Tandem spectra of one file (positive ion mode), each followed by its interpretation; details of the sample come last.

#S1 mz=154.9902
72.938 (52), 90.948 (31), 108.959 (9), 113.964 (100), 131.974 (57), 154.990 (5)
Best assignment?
Likely inorganic or metal-containing ion. Observed at 6.8 min.

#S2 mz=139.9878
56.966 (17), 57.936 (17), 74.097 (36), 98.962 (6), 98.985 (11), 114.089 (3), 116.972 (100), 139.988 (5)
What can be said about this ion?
Likely inorganic or metal-containing ion. Observed at 6.8 min.

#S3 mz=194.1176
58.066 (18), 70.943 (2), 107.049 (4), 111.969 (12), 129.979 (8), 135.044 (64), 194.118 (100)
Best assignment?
Tentatively (4-carboxyphenyl)methyl-trimethylazanium, C[N+](C)(C)Cc1ccc(C(=O)O)cc1 (C11H16NO2, [M]+). Observed at 6.9 min.
Peaks:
- 58.066 C3H8N+ loss of C8H8O2
- 107.049 C7H7O+ loss of C4H9NO
- 135.044 C8H7O2+ loss of C3H9N
- 194.118 C11H16NO2+ (precursor)
Possible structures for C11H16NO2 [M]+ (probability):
- (4-carboxyphenyl)methyl-trimethylazanium, C[N+](C)(C)Cc1ccc(C(=O)O)cc1, p=58%
- (3-carboxyphenyl)methyl-trimethylazanium, C[N+](C)(C)Cc1cccc(C(=O)O)c1, p=6%
- other, p=36%

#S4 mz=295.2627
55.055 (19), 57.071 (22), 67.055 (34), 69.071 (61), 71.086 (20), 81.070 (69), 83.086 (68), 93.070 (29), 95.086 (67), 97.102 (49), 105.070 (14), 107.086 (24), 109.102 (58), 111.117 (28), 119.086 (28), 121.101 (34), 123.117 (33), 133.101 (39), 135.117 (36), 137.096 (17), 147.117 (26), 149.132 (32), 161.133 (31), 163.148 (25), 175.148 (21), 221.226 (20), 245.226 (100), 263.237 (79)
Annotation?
Tentatively the lipid FA 18:1;O methyl ester (C19H36O3, [M+H-H2O]+). Observed at 6.9 min.
Peaks:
- 55.055 C4H7+
- 57.071 C4H9+
- 67.055 C5H7+
- 69.071 C5H9+
- 71.086 C5H11+
- 81.070 C6H9+
- 83.086 C6H11+
- 93.070 C7H9+
- 95.086 C7H11+
- 97.102 C7H13+ loss of C12H22O2
- 105.070 C8H9+ loss of C11H26O2
- 107.086 C8H11+ loss of C11H24O2
- 109.102 C8H13+ loss of C11H22O2
- 111.117 C8H15+ loss of C11H20O2
- 119.086 C9H11+ loss of C10H24O2
- 121.101 C9H13+ loss of C10H22O2
- 123.117 C9H15+ loss of C10H20O2
- 133.101 C10H13+ loss of C9H22O2
- 135.117 C10H15+ loss of C9H20O2
- 137.096 C9H13O+ loss of C10H22O
- 147.117 C11H15+ loss of C8H20O2
- 149.132 C11H17+ loss of C8H18O2
- 161.133 C12H17+ loss of C7H18O2
- 163.148 C12H19+ loss of C7H16O2
- 245.226 C18H29+ loss of CH6O2
- 263.237 C18H31O+ loss of CH4O

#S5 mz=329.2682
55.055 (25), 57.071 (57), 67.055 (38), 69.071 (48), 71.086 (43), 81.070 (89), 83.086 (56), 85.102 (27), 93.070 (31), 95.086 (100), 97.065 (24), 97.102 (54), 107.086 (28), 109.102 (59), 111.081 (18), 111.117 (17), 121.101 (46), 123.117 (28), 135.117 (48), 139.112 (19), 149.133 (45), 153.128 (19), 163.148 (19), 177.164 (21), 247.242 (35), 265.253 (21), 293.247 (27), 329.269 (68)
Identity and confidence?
Likely Nonadecandioic acid, O=C(O)CCCCCCCCCCCCCCCCCC(=O)O or a close isomer (C19H36O4, [M+H]+). Observed at 6.9 min.
Peaks:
- 55.055 C4H7+
- 57.071 C4H9+
- 67.055 C5H7+
- 69.071 C5H9+
- 71.086 C5H11+
- 81.070 C6H9+
- 83.086 C6H11+
- 85.102 C6H13+
- 93.070 C7H9+
- 95.086 C7H11+
- 97.065 C6H9O+
- 97.102 C7H13+
- 107.086 C8H11+
- 109.102 C8H13+
- 111.081 C7H11O+
- 111.117 C8H15+
- 121.101 C9H13+
- 123.117 C9H15+
- 135.117 C10H15+ loss of C9H22O4
- 139.112 C9H15O+ loss of C10H22O3
- 149.133 C11H17+ loss of C8H20O4
- 153.128 C10H17O+ loss of C9H20O3
- 163.148 C12H19+ loss of C7H18O4
- 177.164 C13H21+ loss of C6H16O4
- 247.242 C18H31+ loss of CH6O4
- 265.253 C18H33O+ loss of CH2O2 + H2O
- 329.269 C19H37O4+ (precursor)
Possible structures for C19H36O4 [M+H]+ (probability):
- Nonadecandioic acid, O=C(O)CCCCCCCCCCCCCCCCCC(=O)O, p=74%
- other, p=26%

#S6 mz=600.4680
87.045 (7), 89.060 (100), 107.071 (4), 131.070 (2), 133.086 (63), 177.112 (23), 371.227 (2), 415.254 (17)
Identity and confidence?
Likely Polidocanol, CCCCCCCCCCCCOCCOCCOCCOCCOCCOCCOCCOCCOCCO or a close isomer (C30H62O10, [M+NH4]+). Likely class: Organooxygen compounds. Observed at 6.9 min.
Peaks:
- 87.045 C4H7O2+
- 89.060 C4H9O2+
- 133.086 C6H13O3+
- 177.112 C8H17O4+
- 415.254 C18H39O10+ loss of C12H27N
Possible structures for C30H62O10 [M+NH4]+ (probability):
- Polidocanol, CCCCCCCCCCCCOCCOCCOCCOCCOCCOCCOCCOCCOCCO, p=86%
- other, p=14%

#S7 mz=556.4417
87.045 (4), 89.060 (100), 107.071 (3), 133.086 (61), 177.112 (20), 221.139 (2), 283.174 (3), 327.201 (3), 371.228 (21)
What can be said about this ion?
Likely Octaethylene glycol monododecyl ether, CCCCCCCCCCCCOCCOCCOCCOCCOCCOCCOCCOCCO or a close isomer (C28H58O9, [M+NH4]+). Likely class: Organooxygen compounds. Observed at 6.9 min.
Peaks:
- 89.060 C4H9O2+
- 133.086 C6H13O3+
- 177.112 C8H17O4+
- 371.228 C16H35O9+ loss of C12H27N
Possible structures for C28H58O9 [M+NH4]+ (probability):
- Octaethylene glycol monododecyl ether, CCCCCCCCCCCCOCCOCCOCCOCCOCCOCCOCCOCCO, p=75%
- other, p=25%

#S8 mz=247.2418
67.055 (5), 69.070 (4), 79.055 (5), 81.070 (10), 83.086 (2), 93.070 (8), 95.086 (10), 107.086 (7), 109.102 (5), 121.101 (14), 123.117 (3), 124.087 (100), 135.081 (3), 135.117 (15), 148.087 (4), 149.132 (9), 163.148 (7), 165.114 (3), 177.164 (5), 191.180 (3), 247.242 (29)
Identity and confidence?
Composition C18H31+; not identified further. Some main peaks are unassigned, so the spectrum may be mixed. Observed at 7.0 min.

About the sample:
Organism: Homo sapiens
Mass spectrometer: Q Exactive
Material: cerebrospinal fluid
Clinical group: healthy
Method: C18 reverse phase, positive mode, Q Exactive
Extract: methanol-water (4:1)
Project: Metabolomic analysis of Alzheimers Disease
